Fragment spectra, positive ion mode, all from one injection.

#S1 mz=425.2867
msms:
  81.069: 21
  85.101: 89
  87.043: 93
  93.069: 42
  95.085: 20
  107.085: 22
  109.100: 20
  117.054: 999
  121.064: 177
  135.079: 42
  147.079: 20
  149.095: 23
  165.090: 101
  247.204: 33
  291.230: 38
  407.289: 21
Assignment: [M+H]+ of C24H40O6; a weak lead is CCCCCCCCCc1ccc(OCCOCCOCCOCC(=O)OC)cc1 or something close to it. It comes off at 10.9 min.
Annotated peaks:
85.101: C6H13+
87.043: C4H7O2+
93.069: C7H9+
117.054: C5H9O3+
121.064: C8H9O+
135.079: C9H11O+
165.090: C10H13O2+
Ranked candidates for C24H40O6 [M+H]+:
0.18 CCCCCCCCCc1ccc(OCCOCCOCCOCC(=O)OC)cc1
0.04 CCCCCCCCCc1ccc(OCCOCCOCCOCCC(=O)O)cc1
0.78 not listed

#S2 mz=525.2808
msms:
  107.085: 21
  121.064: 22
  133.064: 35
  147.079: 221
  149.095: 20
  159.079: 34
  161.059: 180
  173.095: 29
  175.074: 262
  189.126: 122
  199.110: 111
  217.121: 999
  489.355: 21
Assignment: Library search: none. Candidate ion formulas, none certain: C31H41O7+ 0.85. Assuming C31H41O7+: main product ions: 217.121 C14H17O2+, 199.110 C14H15O+, 189.126 C13H17O+, 175.074 C11H11O2+, 161.059 C10H9O2+, 147.079 C10H11O+. It comes off at 10.9 min.

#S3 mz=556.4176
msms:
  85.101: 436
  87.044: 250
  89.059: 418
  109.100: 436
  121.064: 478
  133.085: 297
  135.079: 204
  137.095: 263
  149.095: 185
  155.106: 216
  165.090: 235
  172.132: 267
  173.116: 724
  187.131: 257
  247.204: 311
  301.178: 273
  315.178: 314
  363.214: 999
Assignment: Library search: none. Candidate ion formulas, none certain: C31H58NO7+ 0.72. Assuming C31H58NO7+: peaks explained: 315.178 C16H27O6+, 301.178 C19H25O3+, 247.204 C17H27O+, 187.131 C10H19O3+, 173.116 C9H17O3+, 172.132 C9H18NO2+, 165.090 C10H13O2+, 155.106 C9H15O2+, 149.095 C10H13O+, 137.095 C9H13O+, 135.079 C9H11O+, 121.064 C8H9O+, 109.100 C8H13+, 87.044 C4H7O2+, 85.101 C6H13+. It comes off at 11.1 min.

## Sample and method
Source given for the study: environmental samples
Acquired on: Q Exactive
Material: sea spray aerosol
Setting: BEAST 2018 mesocosm experiment
Bloom: 3
Data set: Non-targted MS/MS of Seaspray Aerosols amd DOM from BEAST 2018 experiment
